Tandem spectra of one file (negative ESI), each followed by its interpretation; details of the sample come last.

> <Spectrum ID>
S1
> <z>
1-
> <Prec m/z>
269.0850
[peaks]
79.956  1
155.987  2 C6H4O3S-•
197.998  1
205.123  17 C13H17O2- (O2S lost)
269.085  100 precursor
Annotation: [M-H]- of C13H18O4S, probably 4-heptanoylbenzenesulfonic acid, CCCCCCC(=O)c1ccc(S(=O)(=O)O)cc1. Estimated probability 0.79. It comes off at 9.5 min.
Ranked candidates for C13H18O4S [M-H]-: 4-heptanoylbenzenesulfonic acid, CCCCCCC(=O)c1ccc(S(=O)(=O)O)cc1 79% | something else 21%

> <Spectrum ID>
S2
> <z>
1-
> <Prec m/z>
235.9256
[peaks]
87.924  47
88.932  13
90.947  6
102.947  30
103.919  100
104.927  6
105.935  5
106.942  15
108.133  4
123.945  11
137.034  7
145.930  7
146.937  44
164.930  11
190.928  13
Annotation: Reads as inorganic or metal-containing ion. Estimated probability 0.80. It comes off at 9.7 min.

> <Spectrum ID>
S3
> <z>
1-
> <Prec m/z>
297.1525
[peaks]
183.011  16 C8H7O3S-
184.019  1
297.152  100 precursor
Annotation: Ion C16H25O3S-, likely [M-H]- of C16H26O3S; structure open. Class: Benzene and substituted derivatives. Estimated probability 1.00. It comes off at 9.9 min.
Ranked candidates for C16H26O3S [M-H]-: 4-decan-3-ylbenzenesulfonic acid, CCCCCCCC(CC)c1ccc(S(=O)(=O)O)cc1 19% | 4-decan-2-ylbenzenesulfonic acid, CCCCCCCCC(C)c1ccc(S(=O)(=O)O)cc1 7% | 4-decylbenzenesulfonic acid, CCCCCCCCCCc1ccc(S(=O)(=O)O)cc1 5% | 4-decan-5-ylbenzenesulfonic acid, CCCCCC(CCCC)c1ccc(S(=O)(=O)O)cc1 4% | C10-LAS, CCCCCCC(CCC)c1ccc(S(=O)(=O)O)cc1 4% | something else 61%

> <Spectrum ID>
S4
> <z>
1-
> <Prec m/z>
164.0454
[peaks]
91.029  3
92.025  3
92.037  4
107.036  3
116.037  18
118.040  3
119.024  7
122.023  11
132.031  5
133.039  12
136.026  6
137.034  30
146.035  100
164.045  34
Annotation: Precursor loses H2O to 146.035, HCN to 137.034. It comes off at 10.1 min.

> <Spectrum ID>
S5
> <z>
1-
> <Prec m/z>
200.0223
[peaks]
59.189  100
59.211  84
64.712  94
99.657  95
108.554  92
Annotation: Best ion formula, uncertain: C7H7ClN3O2-. Another ion of the same compound would help confirm this. Much of the strong signal is not assigned to this ion. It comes off at 10.1 min.

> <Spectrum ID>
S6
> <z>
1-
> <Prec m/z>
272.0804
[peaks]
66.857  9
93.675  9
137.034  19
137.378  9
192.241  9
228.373  11
236.103  100 C11H14N3O3- (HCl lost)
Annotation: Ion C11H15ClN3O3-, likely [M-H]- of C11H16ClN3O3; structure open. Estimated probability 0.85. It comes off at 9.6 min.
Ranked candidates for C11H15N3O3 [M+Cl]-: 5-amino-N-(4-nitrophenyl)pentanamide, NCCCCC(=O)Nc1ccc([N+](=O)[O-])cc1 (in silico) 10% | 1,1-diethyl-3-(4-nitrophenyl)urea, CCN(CC)C(=O)Nc1ccc([N+](=O)[O-])cc1 6% | 2-amino-3-methyl-N-(4-nitrophenyl)butanamide, CC(C)C(N)C(=O)Nc1ccc([N+](=O)[O-])cc1 4% | something else 80%

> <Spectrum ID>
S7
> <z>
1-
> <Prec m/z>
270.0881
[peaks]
92.025  5 C4H2N3-
97.962  1
106.020  1
106.028  1
107.036  1
108.020  3 C4H2N3O-
117.033  5
121.028  1
122.023  36 C6H4NO2-
132.044  8 C8H6NO-
133.052  3
136.027  1
137.034  29 C6H5N2O2-
150.018  21 C7H4NO3-
152.045  32 C6H6N3O2-
159.165  1
166.013  2
178.025  34 C7H4N3O3- (C7H8 lost)
178.978  1
212.072  1
213.904  1
227.082  18 C13H11N2O2- (HNCO lost)
270.088  100 precursor
Annotation: [M-H]- of C14H13N3O3, probably N'-(4-nitrophenyl)-2-phenylacetohydrazide, O=C(Cc1ccccc1)NNc1ccc([N+](=O)[O-])cc1. Estimated probability 0.74. It comes off at 9.8 min.
Ranked candidates for C14H13N3O3 [M-H]-: N'-(4-nitrophenyl)-2-phenylacetohydrazide, O=C(Cc1ccccc1)NNc1ccc([N+](=O)[O-])cc1 74% | something else 26%

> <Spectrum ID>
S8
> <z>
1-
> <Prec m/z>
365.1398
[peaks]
183.011  5 C8H7O3S-
297.152  100 C16H25O3S- (CHNaO2 lost)
365.140  3 precursor
Annotation: Ion C17H26NaO5S-, likely [M-H+HCOONa]- of C16H26O3S; structure open. Class: Benzene and substituted derivatives. Another ion of the same compound would help confirm this. Estimated probability 0.86. It comes off at 10.0 min.

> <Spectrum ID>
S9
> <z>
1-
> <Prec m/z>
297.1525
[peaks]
183.011  15 C8H7O3S-
184.019  1
297.152  100 precursor
Annotation: Ion C16H25O3S-, likely [M-H]- of C16H26O3S; structure open. Class: Benzene and substituted derivatives. Estimated probability 1.00. It comes off at 9.6 min.
Ranked candidates for C16H26O3S [M-H]-: 4-decan-3-ylbenzenesulfonic acid, CCCCCCCC(CC)c1ccc(S(=O)(=O)O)cc1 19% | 4-decan-2-ylbenzenesulfonic acid, CCCCCCCCC(C)c1ccc(S(=O)(=O)O)cc1 7% | 4-decylbenzenesulfonic acid, CCCCCCCCCCc1ccc(S(=O)(=O)O)cc1 5% | 4-decan-5-ylbenzenesulfonic acid, CCCCCC(CCCC)c1ccc(S(=O)(=O)O)cc1 4% | C10-LAS, CCCCCCC(CCC)c1ccc(S(=O)(=O)O)cc1 4% | something else 61%

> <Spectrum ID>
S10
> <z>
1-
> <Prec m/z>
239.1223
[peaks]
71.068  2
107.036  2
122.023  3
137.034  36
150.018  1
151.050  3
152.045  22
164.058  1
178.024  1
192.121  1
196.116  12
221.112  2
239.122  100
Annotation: Precursor loses HNCO to 196.116. It comes off at 9.5 min.

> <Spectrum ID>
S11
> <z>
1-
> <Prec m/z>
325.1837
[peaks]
183.011  10 C8H7O3S-
218.524  1
223.135  1
325.184  100 precursor
Annotation: Tentatively Dodecylbenzenesulfonic acid, CCCCCCCCCCCCc1ccc(S(=O)(=O)O)cc1 or a related isomer (C18H30O3S, [M-H]-). Class: Benzene and substituted derivatives. This scan alone may not settle the call. Estimated probability 0.57. It comes off at 9.5 min.
Ranked candidates for C18H30O3S [M-H]-: Dodecylbenzenesulfonic acid, CCCCCCCCCCCCc1ccc(S(=O)(=O)O)cc1 57% | 4-dodecan-3-ylbenzenesulfonic acid, CCCCCCCCCC(CC)c1ccc(S(=O)(=O)O)cc1 8% | 2-dodecylbenzenesulfonic acid, CCCCCCCCCCCCc1ccccc1S(=O)(=O)O 5% | something else 30%

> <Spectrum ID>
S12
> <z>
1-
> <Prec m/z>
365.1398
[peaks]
183.011  5 C8H7O3S-
297.152  100 C16H25O3S- (CHNaO2 lost)
365.139  4 precursor
Annotation: Ion C17H26NaO5S-, likely [M-H+HCOONa]- of C16H26O3S; structure open. Class: Benzene and substituted derivatives. Another ion of the same compound would help confirm this. Estimated probability 0.83. It comes off at 9.8 min.

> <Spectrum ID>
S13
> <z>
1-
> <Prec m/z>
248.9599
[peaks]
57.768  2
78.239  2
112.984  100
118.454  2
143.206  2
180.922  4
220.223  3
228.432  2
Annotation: Reads as inorganic or metal-containing ion. This scan alone may not settle the call. Estimated probability 0.78. It comes off at 9.5 min.

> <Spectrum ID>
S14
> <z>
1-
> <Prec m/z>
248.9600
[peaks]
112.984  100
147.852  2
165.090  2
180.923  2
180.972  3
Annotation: Likely salt cluster ion: C4O4F6Na-. Estimated probability 0.97. It comes off at 9.6 min.

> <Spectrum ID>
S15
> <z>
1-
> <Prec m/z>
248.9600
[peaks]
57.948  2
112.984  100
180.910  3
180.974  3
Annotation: Likely salt cluster ion: C4H4O8Na3-. This scan alone may not settle the call. Estimated probability 0.95. It comes off at 10.0 min.

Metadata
Organism: Homo sapiens
Acquired on: Thermo Q Exactive HF hybrid Orbitrap
Preparation in this study: Stool homogenized in methanol with deuterated SCFA internal standards, derivatized, reversed-phase C18 (BEH, 1.7 um) LC, Q Exactive HF negative mode targeted PRM, quantified against a null-matrix standard curve.
Material: stool
Method: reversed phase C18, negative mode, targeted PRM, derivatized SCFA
Clinical group: no peanut allergy
Time: mid-childhood
Sample metadata: chromatography: Reversed phase; Acquity BEH C18 (150 x 2mm, 1.7um)
Data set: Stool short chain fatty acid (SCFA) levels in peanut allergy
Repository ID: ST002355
